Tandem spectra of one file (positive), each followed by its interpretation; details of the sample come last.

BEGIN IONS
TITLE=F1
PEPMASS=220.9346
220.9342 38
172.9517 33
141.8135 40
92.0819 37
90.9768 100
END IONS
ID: Reads as inorganic or metal-containing ion. The spectrum may be mixed. tR 0.6 min. Energy setting: 21.

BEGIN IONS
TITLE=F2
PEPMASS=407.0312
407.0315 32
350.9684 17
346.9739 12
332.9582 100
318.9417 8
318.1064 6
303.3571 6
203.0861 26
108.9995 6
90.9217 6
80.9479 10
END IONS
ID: Reads as inorganic or metal-containing ion. tR 2.3 min. Energy setting: 21.

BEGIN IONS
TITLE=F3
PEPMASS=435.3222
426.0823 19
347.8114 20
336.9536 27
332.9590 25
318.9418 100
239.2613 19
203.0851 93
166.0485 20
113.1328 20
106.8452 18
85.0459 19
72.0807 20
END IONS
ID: Unassigned. tR 2.1 min. Energy setting: 21.

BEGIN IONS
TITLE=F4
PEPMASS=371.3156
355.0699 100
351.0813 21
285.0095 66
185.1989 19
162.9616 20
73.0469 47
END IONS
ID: Reads as siloxane background ion. tR 0.6 min. Energy setting: 21.

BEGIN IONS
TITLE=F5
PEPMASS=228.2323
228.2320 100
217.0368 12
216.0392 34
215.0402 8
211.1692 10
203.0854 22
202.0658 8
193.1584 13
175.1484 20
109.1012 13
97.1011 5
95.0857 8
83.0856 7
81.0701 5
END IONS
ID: Ion formula probably C14H30NO+. The call may need more than this one scan. The spectrum may be mixed. tR 2.2 min. Energy setting: 21.

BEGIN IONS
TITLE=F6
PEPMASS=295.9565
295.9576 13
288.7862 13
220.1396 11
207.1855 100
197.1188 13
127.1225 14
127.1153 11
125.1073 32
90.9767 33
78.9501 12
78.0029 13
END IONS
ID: No annotation. The spectrum may be mixed. tR 0.9 min. Energy setting: 21.

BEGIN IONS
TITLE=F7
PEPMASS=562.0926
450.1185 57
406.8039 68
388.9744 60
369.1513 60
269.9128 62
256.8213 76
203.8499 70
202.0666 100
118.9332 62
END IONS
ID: Reads as inorganic or metal-containing ion. tR 2.0 min. Energy setting: 21.

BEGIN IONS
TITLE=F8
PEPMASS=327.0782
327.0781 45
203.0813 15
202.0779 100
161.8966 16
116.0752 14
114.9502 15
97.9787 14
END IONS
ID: Tentative formulas, best first: C18H16O4P+ (47% of fragment height). tR 0.8 min. Energy setting: 21.

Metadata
Sample origin: Homo sapiens; human cytomegalovirus
Mass spectrometer: Thermo Orbitrap Exploris 240
Preparation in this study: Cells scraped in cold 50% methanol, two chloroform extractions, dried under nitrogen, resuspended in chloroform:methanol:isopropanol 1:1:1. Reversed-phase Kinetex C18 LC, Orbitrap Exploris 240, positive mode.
Material: cultured primary fibroblast cells
Strain: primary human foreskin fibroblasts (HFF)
Method: positive mode, reversed phase C18
Time: 72 hours post infection
Treatment: HCMV infection with vehicle (water)
Project: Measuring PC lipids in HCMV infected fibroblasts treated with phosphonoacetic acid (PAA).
